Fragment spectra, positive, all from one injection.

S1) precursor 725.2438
{"ions": [[181.0497, 3], [303.0857, 3], [351.2164, 2], [365.1865, 2, "C25H26NaO+"], [383.1499, 7], [721.3854, 3], [721.8911, 6], [722.3977, 4], [722.8983, 2], [725.2432, 100, "C35H42NaO15+ precursor"]]}
Annotation: Best ion formula, uncertain: C35H42NaO15+. (p = 0.57). Observed at 274 s.
Structure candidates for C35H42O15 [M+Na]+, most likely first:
0.10 COc1cc(CC2COC(c3ccc(OC4OC(COC(=O)c5cc(OC)c(O)c(OC)c5)C(O)C(O)C4O)c(OC)c3)C2CO)ccc1O
0.05 COc1cc(C2c3cc(O)c(OC)cc3CC(CO)C2COC2OC(COC(=O)c3cc(OC)c(O)c(OC)c3)C(O)C(O)C2O)ccc1O
0.85 not listed

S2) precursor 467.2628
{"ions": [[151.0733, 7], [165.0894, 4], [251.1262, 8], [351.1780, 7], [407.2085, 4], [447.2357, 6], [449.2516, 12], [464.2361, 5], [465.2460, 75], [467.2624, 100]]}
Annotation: Neutral losses: H2O to 449.2516. Formula candidates: C20H39N2O10+, score 0.52; C24H36N4NaO4+, score 0.08. Top candidate: [M+H]+ of C20H38N2O10. Assuming C20H39N2O10+: fragments: 449.2516 C20H37N2O9+, 407.2085 C17H31N2O9+, 165.0894 C5H13N2O4+, 151.0733 C4H11N2O4+. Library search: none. Observed at 274 s.

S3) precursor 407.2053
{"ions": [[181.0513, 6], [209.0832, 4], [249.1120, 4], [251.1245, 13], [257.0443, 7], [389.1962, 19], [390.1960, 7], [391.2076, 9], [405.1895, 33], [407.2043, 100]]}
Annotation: Best ion formula, uncertain: C20H32NaO7+. Observed at 275 s.

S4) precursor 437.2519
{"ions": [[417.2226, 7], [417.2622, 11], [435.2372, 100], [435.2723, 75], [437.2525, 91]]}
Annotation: Best ion formula, uncertain: C22H38NaO7+. This scan alone may not settle the call. Observed at 276 s.

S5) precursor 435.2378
{"ions": [[123.0817, 5, "C8H11O+"], [167.0724, 7, "C9H11O3+"], [181.0493, 17], [251.1275, 6], [417.2270, 8, "C22H34NaO6+"], [417.2618, 15], [419.2414, 5], [433.2216, 27], [433.2567, 14], [435.2386, 100, "C22H36NaO7+ precursor"]]}
Annotation: Best ion formula, uncertain: C22H36NaO7+. This scan alone may not settle the call. (p = 0.72). Observed at 277 s.

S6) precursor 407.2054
{"ions": [[107.0487, 7], [233.1158, 12], [251.1263, 91], [252.1317, 8], [265.1394, 6, "C13H22NaO4+"], [293.1380, 17], [389.1960, 14, "C20H30NaO6+"], [405.1906, 41], [405.2234, 30], [407.2056, 100, "C20H32NaO7+ precursor"]]}
Annotation: Best ion formula, uncertain: C20H32NaO7+. (p = 0.69). Observed at 285 s.

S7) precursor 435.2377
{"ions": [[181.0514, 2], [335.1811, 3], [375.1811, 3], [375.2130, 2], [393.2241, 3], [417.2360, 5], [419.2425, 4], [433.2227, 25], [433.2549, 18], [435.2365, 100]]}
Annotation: Best ion formula, uncertain: C22H36NaO7+. This scan alone may not settle the call. Observed at 289 s.

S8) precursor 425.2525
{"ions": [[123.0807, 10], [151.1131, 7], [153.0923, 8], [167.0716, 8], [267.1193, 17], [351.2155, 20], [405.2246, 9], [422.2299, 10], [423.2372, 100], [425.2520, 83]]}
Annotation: Formula candidates: C21H38NaO7+, score 0.36. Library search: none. Observed at 292 s.

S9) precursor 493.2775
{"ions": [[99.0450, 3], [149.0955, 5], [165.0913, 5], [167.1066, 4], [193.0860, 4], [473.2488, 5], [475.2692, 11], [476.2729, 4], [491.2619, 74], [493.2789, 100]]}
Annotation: Neutral losses: H2O to 475.2692. Formula candidates: C22H41N2O10+, score 0.41; C25H42NaO8+, score 0.17. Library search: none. Observed at 294 s.

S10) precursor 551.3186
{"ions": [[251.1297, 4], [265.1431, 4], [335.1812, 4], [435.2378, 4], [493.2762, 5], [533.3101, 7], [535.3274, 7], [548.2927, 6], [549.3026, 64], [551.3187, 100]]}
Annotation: Neutral losses: H2O to 533.3101. Formula candidates: C25H47N2O11+, score 0.26; C28H48NaO9+, score 0.10; C29H47N2O6S+, score 0.09. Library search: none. Observed at 294 s.

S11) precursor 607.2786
{"ions": [[85.0290, 19, "C4H5O2+"], [103.0398, 56, "C4H7O3+"], [107.0491, 31, "C7H7O+"], [127.0395, 88, "C6H7O3+"], [145.0503, 100, "C6H9O4+"], [163.0605, 20, "C6H11O5+"], [247.0820, 17, "C10H15O7+"], [349.1810, 31, "C23H25O3+"], [373.1812, 21], [391.1911, 21]]}
Annotation: C31H43O12+; most likely C31H42O12 as [M+H]+. No structure assigned. (p = 0.90). Observed at 295 s.
Structure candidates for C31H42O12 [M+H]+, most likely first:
0.13 CC(O)(CC(=O)O)CC(=O)OCC1OC(OC(CCCCc2ccc(O)cc2)CCc2ccc(O)cc2)C(O)C(O)C1O (in silico)
0.87 not listed

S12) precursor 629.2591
{"ions": [[181.0507, 3, "C9H9O4+"], [191.0719, 3, "C11H11O3+"], [209.0814, 3], [347.0973, 6], [567.2565, 10, "C30H40NaO9+"], [568.2640, 5], [569.2383, 3, "C29H38NaO10+"], [627.2414, 12], [627.3356, 4], [629.2578, 100, "C31H42NaO12+ precursor"]]}
Annotation: C31H42NaO12+; most likely C31H42O12 as [M+Na]+. No structure assigned. This scan alone may not settle the call. (p = 0.92). Observed at 297 s.

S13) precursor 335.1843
{"ions": [[81.0685, 2], [105.0707, 3, "C8H9+"], [107.0846, 1], [109.0638, 2], [149.0965, 2, "C10H13O+"], [167.0696, 10], [273.1115, 2], [319.1847, 2], [333.1690, 7], [335.1841, 100, "C17H28NaO5+ precursor"]]}
Annotation: Best ion formula, uncertain: C17H28NaO5+. This scan alone may not settle the call. (p = 0.68). Observed at 297 s.
Structure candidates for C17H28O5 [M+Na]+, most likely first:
0.11 Arteether, CCOC1OC2OC3(C)CCC4C(C)CCC(C1C)C24OO3
0.89 not listed

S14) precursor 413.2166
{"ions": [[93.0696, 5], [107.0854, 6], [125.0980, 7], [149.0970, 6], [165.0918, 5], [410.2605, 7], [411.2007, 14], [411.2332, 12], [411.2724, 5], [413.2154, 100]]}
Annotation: No confident formula. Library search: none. Observed at 300 s.

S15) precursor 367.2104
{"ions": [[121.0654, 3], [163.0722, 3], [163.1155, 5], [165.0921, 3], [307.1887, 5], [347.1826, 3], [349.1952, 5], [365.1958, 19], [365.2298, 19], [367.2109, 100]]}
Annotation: Best ion formula, uncertain: C18H32NaO6+. This scan alone may not settle the call. Observed at 300 s.

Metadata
Organism: Homo sapiens
Mass spectrometer: maXis
Study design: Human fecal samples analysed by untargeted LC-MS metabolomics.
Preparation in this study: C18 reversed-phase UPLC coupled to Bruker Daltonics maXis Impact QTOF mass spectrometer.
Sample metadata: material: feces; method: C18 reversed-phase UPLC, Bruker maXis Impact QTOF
Dataset: ONR - Human- QTOF
